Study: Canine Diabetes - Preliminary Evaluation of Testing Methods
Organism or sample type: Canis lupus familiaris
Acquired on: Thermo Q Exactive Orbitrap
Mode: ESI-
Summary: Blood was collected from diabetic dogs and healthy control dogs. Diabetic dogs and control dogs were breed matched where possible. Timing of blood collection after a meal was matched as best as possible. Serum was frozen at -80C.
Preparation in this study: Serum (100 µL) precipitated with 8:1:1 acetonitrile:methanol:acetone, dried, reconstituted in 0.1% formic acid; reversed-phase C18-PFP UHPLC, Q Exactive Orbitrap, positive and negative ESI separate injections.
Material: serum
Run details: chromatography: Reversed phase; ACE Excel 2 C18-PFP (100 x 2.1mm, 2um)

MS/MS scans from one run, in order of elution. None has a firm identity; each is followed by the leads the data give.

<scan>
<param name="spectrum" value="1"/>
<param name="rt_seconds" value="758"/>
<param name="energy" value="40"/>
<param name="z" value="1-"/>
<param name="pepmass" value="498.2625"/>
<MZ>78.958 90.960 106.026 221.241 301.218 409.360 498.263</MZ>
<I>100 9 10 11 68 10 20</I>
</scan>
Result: Probably LPE 20:5, C25H42NO7P, as [M-H]-.
Fragment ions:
m/z 78.958 O3P-
m/z 90.960 CO3P-
m/z 301.218 C20H29O2-
m/z 498.263 C25H41NO7P- (precursor)

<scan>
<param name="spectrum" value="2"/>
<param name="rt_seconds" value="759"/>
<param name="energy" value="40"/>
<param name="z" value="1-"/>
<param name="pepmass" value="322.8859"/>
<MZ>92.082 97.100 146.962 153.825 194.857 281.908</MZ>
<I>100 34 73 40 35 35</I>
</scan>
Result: Reads as inorganic or metal-containing ion.

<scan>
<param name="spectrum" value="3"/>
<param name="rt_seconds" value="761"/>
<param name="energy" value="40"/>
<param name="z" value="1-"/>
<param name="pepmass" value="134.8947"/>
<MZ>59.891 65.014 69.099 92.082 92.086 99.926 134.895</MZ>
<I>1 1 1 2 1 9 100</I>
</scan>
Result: Reads as inorganic or metal-containing ion. This scan alone may not settle the call.

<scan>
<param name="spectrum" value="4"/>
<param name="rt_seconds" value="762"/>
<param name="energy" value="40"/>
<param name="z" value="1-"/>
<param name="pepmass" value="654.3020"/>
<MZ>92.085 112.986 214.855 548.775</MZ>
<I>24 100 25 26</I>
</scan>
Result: Best ion formula, uncertain: C30H50NNaO11P-. This ion alone may not settle the call.
Fragment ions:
m/z 112.986 C2H2NaO4-

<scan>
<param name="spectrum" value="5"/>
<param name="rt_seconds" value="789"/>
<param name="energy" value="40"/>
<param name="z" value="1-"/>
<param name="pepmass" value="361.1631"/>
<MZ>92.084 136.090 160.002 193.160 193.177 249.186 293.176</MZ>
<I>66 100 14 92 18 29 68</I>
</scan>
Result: Ion C18H26NaO6-, likely [M-H+HCOONa]- of C17H26O4; structure open. This ion alone may not settle the call.
Fragment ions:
m/z 136.090 C9H12O-•
m/z 160.002 C5H4O6-•
m/z 193.160 C13H21O-
m/z 249.186 C16H25O2-
m/z 293.176 C17H25O4- loss of CHNaO2

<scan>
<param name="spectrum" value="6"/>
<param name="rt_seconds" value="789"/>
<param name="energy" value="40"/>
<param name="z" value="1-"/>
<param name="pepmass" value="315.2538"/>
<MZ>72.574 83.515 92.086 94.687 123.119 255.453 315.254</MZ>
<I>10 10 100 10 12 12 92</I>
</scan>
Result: The ion is C18H35O4-. This scan alone may not settle the call. Some main peaks are unassigned, so the spectrum may be mixed.

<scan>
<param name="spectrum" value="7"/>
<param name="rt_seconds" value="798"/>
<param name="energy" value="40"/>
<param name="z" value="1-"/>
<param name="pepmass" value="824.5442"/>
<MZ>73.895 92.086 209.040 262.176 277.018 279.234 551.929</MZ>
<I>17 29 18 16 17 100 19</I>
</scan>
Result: Best ion formula, uncertain: C45H79NO10P-. Likely class: Glycerophospholipids.

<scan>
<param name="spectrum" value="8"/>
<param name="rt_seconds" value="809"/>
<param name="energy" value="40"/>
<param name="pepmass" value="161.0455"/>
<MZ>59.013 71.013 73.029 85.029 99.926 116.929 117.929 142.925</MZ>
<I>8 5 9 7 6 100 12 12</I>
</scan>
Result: Reads as inorganic or metal-containing ion. The spectrum may be mixed.

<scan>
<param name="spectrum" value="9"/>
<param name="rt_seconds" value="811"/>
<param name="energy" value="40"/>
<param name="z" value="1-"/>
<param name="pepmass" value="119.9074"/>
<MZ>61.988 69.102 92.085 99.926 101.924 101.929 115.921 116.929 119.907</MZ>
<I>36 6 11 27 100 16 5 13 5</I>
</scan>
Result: Reads as inorganic or metal-containing ion.

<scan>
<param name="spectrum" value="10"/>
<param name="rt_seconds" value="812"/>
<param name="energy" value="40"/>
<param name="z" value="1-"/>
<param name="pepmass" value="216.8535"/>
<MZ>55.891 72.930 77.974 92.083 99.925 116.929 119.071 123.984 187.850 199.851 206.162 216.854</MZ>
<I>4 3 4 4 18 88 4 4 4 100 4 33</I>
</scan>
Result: Reads as inorganic or metal-containing ion.

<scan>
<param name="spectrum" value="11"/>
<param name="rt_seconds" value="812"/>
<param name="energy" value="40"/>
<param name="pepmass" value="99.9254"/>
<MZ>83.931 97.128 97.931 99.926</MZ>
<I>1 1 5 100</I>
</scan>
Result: Reads as inorganic or metal-containing ion. This scan alone may not settle the call.

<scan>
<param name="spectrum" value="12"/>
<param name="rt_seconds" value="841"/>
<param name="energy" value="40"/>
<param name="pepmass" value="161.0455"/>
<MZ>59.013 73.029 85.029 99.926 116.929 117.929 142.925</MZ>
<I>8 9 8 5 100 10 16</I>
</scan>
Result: Reads as inorganic or metal-containing ion. The spectrum may be mixed.

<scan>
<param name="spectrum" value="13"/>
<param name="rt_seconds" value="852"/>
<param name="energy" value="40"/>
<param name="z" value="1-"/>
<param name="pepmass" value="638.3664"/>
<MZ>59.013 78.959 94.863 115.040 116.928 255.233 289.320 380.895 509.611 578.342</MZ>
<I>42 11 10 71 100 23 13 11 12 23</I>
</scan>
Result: Best ion formula, uncertain: C30H57NO11P-. This ion alone may not settle the call.

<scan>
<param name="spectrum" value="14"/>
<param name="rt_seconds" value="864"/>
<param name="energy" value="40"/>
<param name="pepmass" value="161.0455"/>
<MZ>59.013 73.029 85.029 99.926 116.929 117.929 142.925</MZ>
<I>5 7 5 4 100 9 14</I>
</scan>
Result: Reads as inorganic or metal-containing ion. The spectrum may be mixed.

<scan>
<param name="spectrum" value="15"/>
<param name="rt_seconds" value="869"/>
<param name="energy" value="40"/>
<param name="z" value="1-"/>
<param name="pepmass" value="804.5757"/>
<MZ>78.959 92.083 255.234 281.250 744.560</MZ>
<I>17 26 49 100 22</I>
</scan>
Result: Probably PC 34:1, C42H82NO8P, as [M+HCOO]-.
Fragment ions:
m/z 78.959 O3P-
m/z 255.234 C16H31O2-
m/z 281.250 C18H33O2-

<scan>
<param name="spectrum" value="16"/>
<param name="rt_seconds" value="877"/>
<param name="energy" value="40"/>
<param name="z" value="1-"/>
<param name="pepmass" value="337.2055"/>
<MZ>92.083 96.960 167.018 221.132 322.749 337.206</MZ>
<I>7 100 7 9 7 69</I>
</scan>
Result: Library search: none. Candidate ion formulas, none certain: C16H33O5S- 0.10.
